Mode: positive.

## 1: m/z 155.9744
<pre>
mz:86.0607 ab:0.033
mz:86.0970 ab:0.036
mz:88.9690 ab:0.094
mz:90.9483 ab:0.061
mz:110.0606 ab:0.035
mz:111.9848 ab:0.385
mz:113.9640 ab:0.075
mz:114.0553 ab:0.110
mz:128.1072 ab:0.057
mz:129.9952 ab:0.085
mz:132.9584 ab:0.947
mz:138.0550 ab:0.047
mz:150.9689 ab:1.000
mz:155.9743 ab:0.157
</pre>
Likely inorganic or metal-containing ion. Retention 19 s.

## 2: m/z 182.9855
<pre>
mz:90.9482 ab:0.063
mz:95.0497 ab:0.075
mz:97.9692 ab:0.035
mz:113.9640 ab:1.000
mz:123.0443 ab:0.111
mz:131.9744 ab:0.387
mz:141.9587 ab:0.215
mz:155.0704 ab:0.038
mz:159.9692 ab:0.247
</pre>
Likely inorganic or metal-containing ion. Retention 20 s.

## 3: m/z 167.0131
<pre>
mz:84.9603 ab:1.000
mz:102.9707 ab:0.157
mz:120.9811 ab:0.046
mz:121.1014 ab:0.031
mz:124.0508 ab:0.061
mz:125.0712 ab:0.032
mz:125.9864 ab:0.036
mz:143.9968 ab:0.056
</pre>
Likely inorganic or metal-containing ion. Retention 20 s.

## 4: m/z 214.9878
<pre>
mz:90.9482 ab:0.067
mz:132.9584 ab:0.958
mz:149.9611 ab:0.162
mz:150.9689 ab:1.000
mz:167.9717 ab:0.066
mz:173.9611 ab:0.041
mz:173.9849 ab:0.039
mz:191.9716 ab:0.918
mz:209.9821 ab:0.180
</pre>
Likely inorganic or metal-containing ion. Retention 21 s.

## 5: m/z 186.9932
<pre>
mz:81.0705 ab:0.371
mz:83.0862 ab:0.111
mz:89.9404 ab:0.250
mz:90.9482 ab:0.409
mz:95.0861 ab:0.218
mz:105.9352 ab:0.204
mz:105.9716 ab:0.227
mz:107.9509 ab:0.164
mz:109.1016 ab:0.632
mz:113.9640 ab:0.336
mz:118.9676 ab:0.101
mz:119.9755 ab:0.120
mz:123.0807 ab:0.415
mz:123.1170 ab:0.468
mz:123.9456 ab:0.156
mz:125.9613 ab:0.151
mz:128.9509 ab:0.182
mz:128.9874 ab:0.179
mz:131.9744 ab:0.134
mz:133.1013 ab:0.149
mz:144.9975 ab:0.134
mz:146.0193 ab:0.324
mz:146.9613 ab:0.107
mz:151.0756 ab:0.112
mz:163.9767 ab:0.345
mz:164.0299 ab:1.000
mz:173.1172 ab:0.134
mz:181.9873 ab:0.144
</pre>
Likely inorganic or metal-containing ion. This scan alone may not settle the call. Retention 25 s.

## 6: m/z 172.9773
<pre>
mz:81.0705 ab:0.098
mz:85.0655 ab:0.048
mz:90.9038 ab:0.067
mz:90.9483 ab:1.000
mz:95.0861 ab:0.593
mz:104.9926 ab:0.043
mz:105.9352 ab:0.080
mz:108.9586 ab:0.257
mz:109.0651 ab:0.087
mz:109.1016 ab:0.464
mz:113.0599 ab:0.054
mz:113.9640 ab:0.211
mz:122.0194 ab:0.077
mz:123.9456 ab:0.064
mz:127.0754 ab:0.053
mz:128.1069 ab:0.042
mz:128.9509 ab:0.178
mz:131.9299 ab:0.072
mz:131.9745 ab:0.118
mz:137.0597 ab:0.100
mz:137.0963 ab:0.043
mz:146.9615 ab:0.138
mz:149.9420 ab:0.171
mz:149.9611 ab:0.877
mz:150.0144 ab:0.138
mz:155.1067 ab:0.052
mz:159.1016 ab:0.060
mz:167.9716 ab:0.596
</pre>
Likely inorganic or metal-containing ion. Retention 25 s.

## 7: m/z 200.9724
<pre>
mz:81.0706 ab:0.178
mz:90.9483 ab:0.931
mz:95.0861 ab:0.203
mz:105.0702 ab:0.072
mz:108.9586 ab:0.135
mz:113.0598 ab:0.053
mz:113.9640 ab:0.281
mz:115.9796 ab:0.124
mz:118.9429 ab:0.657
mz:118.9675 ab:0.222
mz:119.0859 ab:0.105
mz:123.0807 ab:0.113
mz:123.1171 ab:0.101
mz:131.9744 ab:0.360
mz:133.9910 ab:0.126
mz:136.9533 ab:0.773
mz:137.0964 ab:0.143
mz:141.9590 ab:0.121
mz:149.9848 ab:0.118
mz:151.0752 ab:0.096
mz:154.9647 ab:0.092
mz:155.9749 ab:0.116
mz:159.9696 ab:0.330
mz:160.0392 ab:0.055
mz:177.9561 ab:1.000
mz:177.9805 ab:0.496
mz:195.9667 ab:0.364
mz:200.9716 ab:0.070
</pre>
Likely inorganic or metal-containing ion. Retention 26 s.

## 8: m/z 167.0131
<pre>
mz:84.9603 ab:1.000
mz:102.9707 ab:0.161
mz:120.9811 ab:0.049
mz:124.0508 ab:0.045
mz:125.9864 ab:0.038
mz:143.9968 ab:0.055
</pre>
Likely inorganic or metal-containing ion. Retention 26 s.

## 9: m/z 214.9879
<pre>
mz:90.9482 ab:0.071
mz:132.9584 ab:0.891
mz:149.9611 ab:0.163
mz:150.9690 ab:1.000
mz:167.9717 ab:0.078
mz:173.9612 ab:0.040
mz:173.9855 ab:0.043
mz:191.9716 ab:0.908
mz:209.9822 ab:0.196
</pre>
Likely inorganic or metal-containing ion. Retention 26 s.

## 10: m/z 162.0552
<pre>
mz:84.9603 ab:0.208
mz:91.0548 ab:0.011 (C7H7+)
mz:102.9708 ab:0.031
mz:106.0657 ab:0.011 (C7H8N+)
mz:116.0499 ab:0.037 (C8H6N+)
mz:118.0655 ab:0.012 (C8H8N+)
mz:120.0448 ab:0.022 (C7H6NO+)
mz:120.9807 ab:0.010
mz:125.9867 ab:0.013
mz:134.0602 ab:0.061 (C8H8NO+)
mz:143.9969 ab:0.020
mz:144.0445 ab:0.283 (C9H6NO+)
mz:162.0551 ab:1.000 (C9H8NO2+ precursor)
</pre>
Best ion formula, uncertain: C9H8NO2+. Retention 28 s.
Ranked candidates for C9H7NO2 [M+H]+: quinoline-2,6-diol, Oc1ccc2nc(O)ccc2c1, p=0.06 | Quinoline-4,8-diol, Oc1ccnc2c(O)cccc12, p=0.04 | 2,8-Quinolinediol, O=c1ccc2cccc(O)c2[nH]1, p=0.04 | 2,4-Quinolinediol, Oc1cc(O)c2ccccc2n1, p=0.04 | not listed, p=0.82

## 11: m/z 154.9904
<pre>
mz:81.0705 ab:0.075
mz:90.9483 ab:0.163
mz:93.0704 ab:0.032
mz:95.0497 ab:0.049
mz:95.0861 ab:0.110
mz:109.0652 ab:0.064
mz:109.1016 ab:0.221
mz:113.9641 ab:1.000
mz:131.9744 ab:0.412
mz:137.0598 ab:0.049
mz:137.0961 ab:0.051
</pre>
Reads as iron adduct ion (FeC4H7N2O+). Retention 29 s.

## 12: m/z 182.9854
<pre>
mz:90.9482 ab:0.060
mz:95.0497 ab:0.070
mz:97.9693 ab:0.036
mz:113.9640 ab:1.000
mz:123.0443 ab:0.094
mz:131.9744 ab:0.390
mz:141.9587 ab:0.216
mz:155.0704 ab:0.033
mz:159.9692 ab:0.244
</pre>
Likely inorganic or metal-containing ion. This scan alone may not settle the call. Retention 30 s.

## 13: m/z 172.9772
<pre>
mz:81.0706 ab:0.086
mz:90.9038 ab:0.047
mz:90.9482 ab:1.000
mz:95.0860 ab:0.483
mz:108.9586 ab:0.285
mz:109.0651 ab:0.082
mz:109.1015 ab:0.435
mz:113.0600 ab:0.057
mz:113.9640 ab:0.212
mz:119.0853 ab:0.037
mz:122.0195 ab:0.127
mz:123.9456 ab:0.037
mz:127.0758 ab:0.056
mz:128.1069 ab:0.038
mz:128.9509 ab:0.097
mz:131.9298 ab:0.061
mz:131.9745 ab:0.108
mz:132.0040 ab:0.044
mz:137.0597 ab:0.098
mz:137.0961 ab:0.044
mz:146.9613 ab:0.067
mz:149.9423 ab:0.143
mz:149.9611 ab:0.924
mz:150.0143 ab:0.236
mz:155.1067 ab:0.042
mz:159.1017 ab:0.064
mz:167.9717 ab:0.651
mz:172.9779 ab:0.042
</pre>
Likely inorganic or metal-containing ion. Retention 31 s.

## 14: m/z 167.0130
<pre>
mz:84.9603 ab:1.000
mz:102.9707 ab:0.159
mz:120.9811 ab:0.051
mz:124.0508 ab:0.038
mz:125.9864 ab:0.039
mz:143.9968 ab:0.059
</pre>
Likely inorganic or metal-containing ion. Retention 31 s.

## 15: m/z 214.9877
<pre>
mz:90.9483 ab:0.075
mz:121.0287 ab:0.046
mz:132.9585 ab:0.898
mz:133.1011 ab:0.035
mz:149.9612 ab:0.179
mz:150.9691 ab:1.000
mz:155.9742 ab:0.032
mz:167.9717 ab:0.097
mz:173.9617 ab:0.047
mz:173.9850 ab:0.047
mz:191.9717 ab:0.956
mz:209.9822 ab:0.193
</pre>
Likely inorganic or metal-containing ion. Retention 31 s.

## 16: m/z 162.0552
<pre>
mz:84.9603 ab:0.261
mz:91.0548 ab:0.009
mz:102.9707 ab:0.037
mz:106.0656 ab:0.009
mz:116.0499 ab:0.031 (C8H6N+)
mz:117.9797 ab:0.009
mz:118.0656 ab:0.017 (C8H8N+)
mz:120.0447 ab:0.020 (C7H6NO+)
mz:120.9810 ab:0.014
mz:125.9867 ab:0.016
mz:134.0603 ab:0.065 (C8H8NO+)
mz:143.9971 ab:0.028
mz:144.0445 ab:0.266 (C9H6NO+)
mz:162.0551 ab:1.000 (C9H8NO2+ precursor)
</pre>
Best ion formula, uncertain: C9H8NO2+. Retention 33 s.
Ranked candidates for C9H7NO2 [M+H]+: quinoline-2,6-diol, Oc1ccc2nc(O)ccc2c1, p=0.06 | Quinoline-4,8-diol, Oc1ccnc2c(O)cccc12, p=0.04 | 2,8-Quinolinediol, O=c1ccc2cccc(O)c2[nH]1, p=0.04 | 2,4-Quinolinediol, Oc1cc(O)c2ccccc2n1, p=0.04 | not listed, p=0.82

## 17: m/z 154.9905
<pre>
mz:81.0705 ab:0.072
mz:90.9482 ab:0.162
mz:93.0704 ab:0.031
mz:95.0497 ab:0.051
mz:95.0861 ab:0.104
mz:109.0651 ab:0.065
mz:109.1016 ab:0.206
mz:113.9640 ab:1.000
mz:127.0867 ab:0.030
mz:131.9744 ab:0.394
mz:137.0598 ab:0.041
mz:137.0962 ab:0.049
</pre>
Reads as iron adduct ion (FeC4H7N2O+). Retention 34 s.

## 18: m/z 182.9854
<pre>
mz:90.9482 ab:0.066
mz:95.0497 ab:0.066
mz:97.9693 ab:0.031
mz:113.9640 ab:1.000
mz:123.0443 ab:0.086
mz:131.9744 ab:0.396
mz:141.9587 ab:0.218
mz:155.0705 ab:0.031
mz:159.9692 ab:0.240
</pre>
Likely inorganic or metal-containing ion. This scan alone may not settle the call. Retention 35 s.

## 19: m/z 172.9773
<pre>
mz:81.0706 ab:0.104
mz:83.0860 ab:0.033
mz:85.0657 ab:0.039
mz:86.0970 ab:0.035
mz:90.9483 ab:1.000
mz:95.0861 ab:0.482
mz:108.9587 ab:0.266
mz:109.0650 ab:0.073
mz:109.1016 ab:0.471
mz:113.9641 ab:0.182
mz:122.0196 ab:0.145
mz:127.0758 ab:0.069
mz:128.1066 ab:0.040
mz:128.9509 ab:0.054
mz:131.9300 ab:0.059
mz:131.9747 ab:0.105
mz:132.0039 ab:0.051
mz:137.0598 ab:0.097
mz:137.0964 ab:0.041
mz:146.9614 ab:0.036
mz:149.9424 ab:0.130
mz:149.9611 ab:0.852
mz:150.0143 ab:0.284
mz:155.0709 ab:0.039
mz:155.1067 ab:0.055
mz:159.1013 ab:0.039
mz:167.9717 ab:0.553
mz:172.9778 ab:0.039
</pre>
Likely inorganic or metal-containing ion. Retention 36 s.

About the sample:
Instrument: Q Exactive
Run type: blank
Method: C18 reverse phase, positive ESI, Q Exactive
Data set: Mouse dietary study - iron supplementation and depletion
